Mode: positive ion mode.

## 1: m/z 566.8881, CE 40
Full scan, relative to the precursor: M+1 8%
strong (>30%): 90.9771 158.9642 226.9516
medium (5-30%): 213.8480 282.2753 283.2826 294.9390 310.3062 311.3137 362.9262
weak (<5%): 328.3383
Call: Likely inorganic or metal-containing ion. (p = 0.80). It comes off at 10.8 min.

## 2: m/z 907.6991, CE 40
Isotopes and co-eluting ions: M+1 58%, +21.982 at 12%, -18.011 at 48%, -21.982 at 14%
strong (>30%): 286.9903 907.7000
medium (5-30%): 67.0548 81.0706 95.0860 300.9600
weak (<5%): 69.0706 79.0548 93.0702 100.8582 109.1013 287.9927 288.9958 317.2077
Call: Low-mass fragments fit 109.1013 C8H13+, 95.0860 C7H11+, 93.0702 C7H9+, 81.0706 C6H9+, 79.0548 C6H7+, 69.0706 C5H9+, 67.0548 C5H7+. It comes off at 10.8 min.

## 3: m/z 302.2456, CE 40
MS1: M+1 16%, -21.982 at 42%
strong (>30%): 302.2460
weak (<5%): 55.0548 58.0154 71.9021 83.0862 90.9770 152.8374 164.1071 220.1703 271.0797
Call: Composition C18H33NNaO+; not identified further. This ion alone may not settle the call. It comes off at 10.8 min.

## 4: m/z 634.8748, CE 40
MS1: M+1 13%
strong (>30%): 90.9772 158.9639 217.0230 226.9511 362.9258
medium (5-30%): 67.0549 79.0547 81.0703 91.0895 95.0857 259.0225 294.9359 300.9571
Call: Likely inorganic or metal-containing ion. (p = 0.80). It comes off at 10.9 min.

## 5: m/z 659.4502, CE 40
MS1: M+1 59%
strong (>30%): 659.4489 [precursor]
medium (5-30%): 57.0706 [C4H9+] 67.0548 [C5H7+] 81.0704 [C6H9+] 95.0859 [C7H11+] 300.9645 347.1815
weak (<5%): 55.0549 [C4H7+] 69.0704 [C5H9+] 71.0861 [C5H11+] 79.0547 [C6H7+] 85.1016 [C6H13+] 109.1015 [C8H13+] 403.2090 [C21H32NaO6+]
Call: Best ion formula, uncertain: C37H64NaO8+. (p = 0.56). It comes off at 10.8 min.

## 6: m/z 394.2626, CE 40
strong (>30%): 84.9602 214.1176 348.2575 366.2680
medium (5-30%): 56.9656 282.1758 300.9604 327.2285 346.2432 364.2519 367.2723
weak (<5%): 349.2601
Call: Mass differences fit CO to 366.2680, CH2O2 to 348.2575. The spectrum may be mixed. It comes off at 10.9 min.

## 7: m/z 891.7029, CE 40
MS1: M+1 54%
strong (>30%): 891.7042 [precursor]
medium (5-30%): 67.0549 [C5H7+] 79.0548 [C6H7+] 81.0704 [C6H9+] 95.0858 [C7H11+] 300.9706
weak (<5%): 69.0705 [C5H9+] 83.0859 [C6H11+] 91.0545 [C7H7+] 93.0703 [C7H9+] 99.0732 107.0857 [C8H11+] 611.4641 [C37H64NaO5+] 613.4794 [C37H66NaO5+]
Call: C55H96NaO7+; most likely C55H96O7 as [M+Na]+. No structure assigned. This scan alone may not settle the call. (p = 0.72). It comes off at 10.8 min.

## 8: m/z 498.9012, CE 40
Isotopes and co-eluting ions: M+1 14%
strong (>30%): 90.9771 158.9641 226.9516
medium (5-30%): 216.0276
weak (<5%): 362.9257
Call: Likely salt cluster ion: C7H3O10F6Na6+. (p = 0.96). It comes off at 10.8 min.

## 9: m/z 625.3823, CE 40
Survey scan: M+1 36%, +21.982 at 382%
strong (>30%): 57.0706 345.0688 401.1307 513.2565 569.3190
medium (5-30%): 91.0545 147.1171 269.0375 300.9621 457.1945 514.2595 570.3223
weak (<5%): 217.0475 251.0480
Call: Low-mass fragments fit 147.1171 C11H15+, 91.0545 C7H7+, 57.0706 C4H9+. It comes off at 10.8 min.

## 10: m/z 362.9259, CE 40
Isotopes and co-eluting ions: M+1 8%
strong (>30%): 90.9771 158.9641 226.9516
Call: Likely inorganic or metal-containing ion. (p = 0.80). It comes off at 10.8 min.

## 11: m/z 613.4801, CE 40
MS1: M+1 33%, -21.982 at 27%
strong (>30%): 613.4812 [precursor]
weak (<5%): 57.0705 [C4H9+] 67.0549 [C5H7+] 79.0547 [C6H7+] 81.0704 [C6H9+] 93.0703 [C7H9+] 95.0858 [C7H11+] 109.1014 [C8H13+] 216.2715 277.2159 [C18H29O2+] 300.9756 301.2151 313.2755 [C19H37O3+] 357.2405
Call: Composition C39H65O5+; not identified further. This scan alone may not settle the call. (p = 0.97). It comes off at 10.8 min.

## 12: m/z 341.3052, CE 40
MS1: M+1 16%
strong (>30%): 341.3053 [precursor]
medium (5-30%): 57.0343 [C3H5O+] 57.0706 [C4H9+] 67.0549 [C5H7+] 69.0705 [C5H9+] 71.0862 [C5H11+] 81.0705 [C6H9+] 83.0861 [C6H11+] 85.1018 [C6H13+] 90.9771 95.0860 [C7H11+] 213.7837 309.2097 327.2208
Call: Likely the lipid MG 18:0 (C21H42O4, [M+H-H2O]+). (p = 0.77). It comes off at 10.8 min.

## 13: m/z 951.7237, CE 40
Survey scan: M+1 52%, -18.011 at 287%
strong (>30%): 951.7273 [precursor]
medium (5-30%): 67.0549 [C5H7+] 81.0704 [C6H9+] 300.9683
weak (<5%): 79.0547 [C6H7+] 91.0545 [C7H7+] 95.0858 [C7H11+] 105.0705 [C8H9+] 109.1016 [C8H13+] 286.9912 353.2297 [C18H34NaO5+] 671.4852 [C39H68NaO7+] 710.1973 883.5212
Call: Best ion formula, uncertain: C57H100NaO9+. This scan alone may not settle the call. (p = 0.85). It comes off at 10.8 min.

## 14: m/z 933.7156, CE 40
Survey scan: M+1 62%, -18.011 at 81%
strong (>30%): 933.7144 [precursor]
medium (5-30%): 67.0549 [C5H7+] 81.0704 [C6H9+]
weak (<5%): 69.0704 [C5H9+] 79.0548 [C6H7+] 91.0550 [C7H7+] 93.0703 [C7H9+] 95.0859 [C7H11+] 107.0857 [C8H11+] 109.1012 [C8H13+] 300.9640 335.2194 [C18H32NaO4+] 337.2347 [C18H34NaO4+] 653.4766
Call: Best ion formula, uncertain: C57H98NaO8+. It comes off at 10.8 min.

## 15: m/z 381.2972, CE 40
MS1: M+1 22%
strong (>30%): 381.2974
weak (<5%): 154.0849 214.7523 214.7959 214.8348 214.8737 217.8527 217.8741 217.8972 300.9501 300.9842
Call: Composition C21H42NaO4+; not identified further. This ion alone may not settle the call. It comes off at 10.8 min.

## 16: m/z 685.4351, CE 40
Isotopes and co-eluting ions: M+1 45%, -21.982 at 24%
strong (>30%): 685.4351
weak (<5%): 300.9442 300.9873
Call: Composition C42H63NaO4P+; not identified further. This ion alone may not settle the call. It comes off at 10.8 min.

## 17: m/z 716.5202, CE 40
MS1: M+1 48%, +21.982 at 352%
strong (>30%): 306.2791 [C20H36NO+]
medium (5-30%): 57.0706 [C4H9+] 69.0704 [C5H9+] 93.0699 [C7H9+] 95.0859 [C7H11+] 98.0601 [C5H8NO+] 184.0736 [C5H15NO4P+] 300.9416 300.9834 307.2824 352.0006 437.1980 575.4913 710.7239
Call: C39H75NO8P+; most likely C39H74NO8P as [M+H]+. No structure assigned. (p = 0.80). It comes off at 10.8 min.
Candidates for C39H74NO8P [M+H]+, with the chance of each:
- LNAPE 16:0/N-18:2, CCCCCC=CCC=CCCCCCCCC(=O)NCCOP(=O)(O)OCC(O)COC(=O)CCCCCCCCCCCCCCC, p=30%
- CCCCCC=CCC=CCCCCCCCC(=O)NCCOP(=O)(O)OCC(COCCCCCCCCCCCCCC)OC(C)=O, p=8%
- CCCCCC=CCC=CCCCCCCCCCCCCCCCC(=O)NCCOP(=O)(O)OCC(O)COC(=O)CCCCCCC, p=3%
- other, p=59%

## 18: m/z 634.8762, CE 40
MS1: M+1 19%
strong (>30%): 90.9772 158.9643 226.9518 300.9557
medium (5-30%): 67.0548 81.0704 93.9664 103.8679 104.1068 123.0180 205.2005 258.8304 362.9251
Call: Likely inorganic or metal-containing ion. (p = 0.80). It comes off at 10.8 min.

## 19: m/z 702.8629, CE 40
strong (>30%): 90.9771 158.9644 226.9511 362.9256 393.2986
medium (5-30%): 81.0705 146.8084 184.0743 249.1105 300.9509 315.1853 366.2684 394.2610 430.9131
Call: Likely salt cluster ion: C10O10F15Na6+. This scan alone may not settle the call. (p = 0.72) The spectrum may be mixed. It comes off at 10.8 min.

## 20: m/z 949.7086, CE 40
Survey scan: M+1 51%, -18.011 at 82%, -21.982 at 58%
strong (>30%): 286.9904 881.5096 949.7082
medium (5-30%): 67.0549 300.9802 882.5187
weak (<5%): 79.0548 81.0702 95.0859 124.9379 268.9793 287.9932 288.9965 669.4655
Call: Low-mass fragments fit 95.0859 C7H11+, 81.0702 C6H9+, 79.0548 C6H7+, 67.0549 C5H7+. It comes off at 10.8 min.

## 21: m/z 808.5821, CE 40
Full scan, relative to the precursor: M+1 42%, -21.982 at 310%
strong (>30%): 86.0969 [C5H12N+] 146.9817 [C2H5NaO4P+] 625.5161 749.5079 [C41H75NaO8P+ loss of C3H9N] 808.5815 [precursor]
medium (5-30%): 67.0549 [C5H7+] 69.0705 [C5H9+] 71.0736 81.0704 [C6H9+] 83.0860 [C6H11+] 93.0702 [C7H9+] 95.0860 [C7H11+] 184.0734 603.5319 [C37H72NaO4+]
Call: Best ion formula, uncertain: C44H84NNaO8P+. Likely class: Glycerophospholipids. (p = 0.77). It comes off at 10.8 min.

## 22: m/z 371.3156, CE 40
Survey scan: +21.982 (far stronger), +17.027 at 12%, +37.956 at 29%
strong (>30%): 71.0862 [C5H11+] 73.0474 91.0578 101.0601 [C5H9O2+] 111.0443 [C6H7O2+] 129.0547 [C6H9O3+] 147.0652 [C6H11O4+] 285.0093 355.0698
medium (5-30%): 55.0550 [C4H7+] 57.0706 [C4H9+] 83.0497 [C5H7O+] 268.9780 300.9557
Call: [M+H]+ of C22H42O4; best candidate, uncertain: Di(2-ethylhexyl) adipate, CCCCC(CC)COC(=O)CCCCC(=O)OCC(CC)CCCC. Likely class: Fatty Acyls. (p = 0.61). It comes off at 10.8 min.
Candidates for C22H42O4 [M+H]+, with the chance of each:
- Di(2-ethylhexyl) adipate, CCCCC(CC)COC(=O)CCCCC(=O)OCC(CC)CCCC, p=61%
- Dioctyl adipate, CCCCCCCCOC(=O)CCCCC(=O)OCCCCCCCC, p=7%
- other, p=32%

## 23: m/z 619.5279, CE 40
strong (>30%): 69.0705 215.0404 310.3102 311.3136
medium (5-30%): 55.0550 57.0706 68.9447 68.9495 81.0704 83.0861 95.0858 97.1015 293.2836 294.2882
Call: Best ion formula, uncertain: C39H71O5+. This scan alone may not settle the call. Some main peaks are unassigned, so the spectrum may be mixed. The spectrum may be mixed. It comes off at 10.8 min.

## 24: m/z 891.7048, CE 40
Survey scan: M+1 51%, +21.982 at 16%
strong (>30%): 891.7048 [precursor]
medium (5-30%): 67.0549 [C5H7+] 81.0704 [C6H9+] 93.0704 [C7H9+] 95.0858 [C7H11+]
weak (<5%): 69.0705 [C5H9+] 79.0547 [C6H7+] 83.0859 [C6H11+] 99.0733 107.0858 [C8H11+] 109.1010 [C8H13+] 121.1013 [C9H13+] 611.4658 613.4819
Call: C55H96NaO7+; most likely C55H96O7 as [M+Na]+. No structure assigned. Likely class: Glycerolipids. (p = 0.77). It comes off at 10.8 min.

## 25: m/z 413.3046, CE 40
strong (>30%): 81.0705 [C6H9+] 95.0860 [C7H11+] 97.0652 [C6H9O+] 109.0652 [C7H9O+] 109.1015 [C8H13+] 125.0599 [C7H9O2+] 153.0547 [C8H9O3+] 189.0160 301.1413
medium (5-30%): 69.0706 [C5H9+] 93.0703 [C7H9+] 107.0858 [C8H11+] 121.1015 [C9H13+] 300.9683
Call: C27H41O3+; most likely C27H40O3 as [M+H]+. No structure assigned. (p = 0.75) The spectrum may be mixed. It comes off at 10.8 min.
Candidates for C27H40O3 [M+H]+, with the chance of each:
- Testosterone cypionate, CC12CCC(=O)C=C1CCC1C2CCC2(C)C(OC(=O)CCC3CCCC3)CCC12, p=8%
- CC(=CCCC(C)C1CCC2C3CCC4=CC(=O)CCC4(C)C3CCC12C)C(=O)O, p=4%
- other, p=88%

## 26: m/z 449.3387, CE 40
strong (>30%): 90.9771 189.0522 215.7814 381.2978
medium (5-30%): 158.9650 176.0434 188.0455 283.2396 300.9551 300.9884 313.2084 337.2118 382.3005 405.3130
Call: Composition C29H46NaO2+; not identified further. This ion alone may not settle the call. The spectrum may be mixed. It comes off at 10.9 min.

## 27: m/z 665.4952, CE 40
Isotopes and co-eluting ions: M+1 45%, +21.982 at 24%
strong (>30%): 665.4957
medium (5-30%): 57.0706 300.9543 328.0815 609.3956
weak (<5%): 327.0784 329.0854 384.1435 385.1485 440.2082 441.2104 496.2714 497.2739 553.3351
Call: Low-mass fragments fit 57.0706 C4H9+. It comes off at 10.8 min.

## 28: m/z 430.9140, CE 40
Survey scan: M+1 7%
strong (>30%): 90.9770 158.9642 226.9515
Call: Likely inorganic or metal-containing ion. (p = 0.80). It comes off at 10.8 min.

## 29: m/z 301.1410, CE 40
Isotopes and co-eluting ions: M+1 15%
strong (>30%): 301.1406 [precursor]
weak (<5%): 189.0162 [C8H6NaO4+] 245.0789 [C12H14NaO4+ loss of C4H8]
Call: Composition C16H22NaO4+; not identified further. This scan alone may not settle the call. (p = 0.98). It comes off at 10.8 min.
Candidates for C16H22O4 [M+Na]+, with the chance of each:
- Dibutyl phthalate, CCCCOC(=O)c1ccccc1C(=O)OCCCC, p=37%
- Diisobutyl phthalate, CC(C)COC(=O)c1ccccc1C(=O)OCC(C)C, p=14%
- Di-tert-butyl phthalate, CC(C)(C)OC(=O)c1ccccc1C(=O)OC(C)(C)C, p=7%
- Butyl isobutyl phthalate, CCCCOC(=O)c1ccccc1C(=O)OCC(C)C, p=4%
- other, p=38%

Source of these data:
Species: Triticum aestivum
MS platform: Thermo Q Exactive HF-X Orbitrap
Material: grain
Method: positive polarity, C18
Strain: Zhoumai 22
Extract: 80% methanol
Sample metadata: sample source: wheat grains; chromatography: Reversed phase; Thermo Hypersil GOLD C18 (100 x 2.1mm, 1.9um)
Dataset: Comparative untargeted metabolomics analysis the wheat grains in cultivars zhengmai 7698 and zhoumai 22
